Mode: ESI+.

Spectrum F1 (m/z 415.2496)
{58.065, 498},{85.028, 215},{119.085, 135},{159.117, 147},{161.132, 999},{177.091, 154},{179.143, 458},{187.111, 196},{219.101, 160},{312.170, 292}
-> Small ions: 161.132 C12H17+, 85.028 C4H5O2+, 58.065 C3H8N+. Eluted at 4.8 min.

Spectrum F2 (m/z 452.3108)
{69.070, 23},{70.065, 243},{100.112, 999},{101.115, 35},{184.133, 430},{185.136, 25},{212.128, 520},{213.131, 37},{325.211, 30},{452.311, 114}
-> Fragment formulas: 212.128 C11H18NO3+, 100.112 C6H14N+. C24H42N3O5+; most likely C24H41N3O5 as [M+H]+. No structure assigned. Class: Peptidomimetics. Eluted at 4.8 min.

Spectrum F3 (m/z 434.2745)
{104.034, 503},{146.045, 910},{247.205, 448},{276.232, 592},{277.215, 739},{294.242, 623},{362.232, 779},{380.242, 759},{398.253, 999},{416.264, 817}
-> Losses from the precursor: H2O to 416.264, 2 H2O to 398.253, 3 H2O to 380.242. C22H36N5O4+; most likely C22H32N4O4 as [M+NH4]+. No structure assigned. Class: Carboxylic acids and derivatives. This scan alone may not settle the call. Eluted at 4.7 min.

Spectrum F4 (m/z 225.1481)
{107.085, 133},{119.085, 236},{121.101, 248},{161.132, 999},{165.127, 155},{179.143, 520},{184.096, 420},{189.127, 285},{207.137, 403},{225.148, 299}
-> Losses from the precursor: H2O to 207.137, 2 H2O to 189.127, CH2O2 to 179.143, CH2O2 + H2O to 161.132. C13H21O3+; most likely C13H20O3 as [M+H]+. No structure assigned. Eluted at 4.8 min.

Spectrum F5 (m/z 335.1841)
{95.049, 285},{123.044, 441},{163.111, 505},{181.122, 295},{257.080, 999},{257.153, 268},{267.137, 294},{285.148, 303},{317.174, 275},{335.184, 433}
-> Losses from the precursor: H2O to 317.174. C19H27O5+; most likely C19H26O5 as [M+H]+. No structure assigned. Eluted at 4.8 min.

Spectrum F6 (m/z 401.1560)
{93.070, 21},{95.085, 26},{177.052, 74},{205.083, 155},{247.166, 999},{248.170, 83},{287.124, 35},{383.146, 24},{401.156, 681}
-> Peaks explained: 205.083 C10H14NaO3+, 177.052 C8H10NaO3+. Best ion formula, uncertain: C20H26NaO7+. Eluted at 4.8 min.

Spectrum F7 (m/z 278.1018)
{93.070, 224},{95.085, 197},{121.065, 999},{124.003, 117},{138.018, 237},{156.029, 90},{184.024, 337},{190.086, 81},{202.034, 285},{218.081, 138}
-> Losses from the precursor: C2H4O2 to 218.081. Likely MCA17-1, CC=CC=CC=CC(O)=C1C(=O)NC(CC(=O)O)C1=O (C14H15NO5, [M+H]+). Eluted at 4.8 min.
Possible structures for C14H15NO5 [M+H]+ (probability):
- MCA17-1, CC=CC=CC=CC(O)=C1C(=O)NC(CC(=O)O)C1=O (73%)
- other (27%)

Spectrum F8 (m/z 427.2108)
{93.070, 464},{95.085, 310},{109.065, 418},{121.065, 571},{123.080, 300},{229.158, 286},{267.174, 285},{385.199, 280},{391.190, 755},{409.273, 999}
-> Losses from the precursor: 2 H2O to 391.190. C25H31O6+; most likely C25H30O6 as [M+H]+. No structure assigned. Eluted at 4.8 min.

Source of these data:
Species: Alternaria
Mass spectrometer: Q Exactive
Study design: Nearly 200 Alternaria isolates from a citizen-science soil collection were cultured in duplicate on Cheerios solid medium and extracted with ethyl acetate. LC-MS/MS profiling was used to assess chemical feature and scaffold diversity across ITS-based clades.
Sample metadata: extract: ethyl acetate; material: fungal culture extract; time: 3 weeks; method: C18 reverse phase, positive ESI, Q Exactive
Title: Chemical and Genetic Fungal Diversity
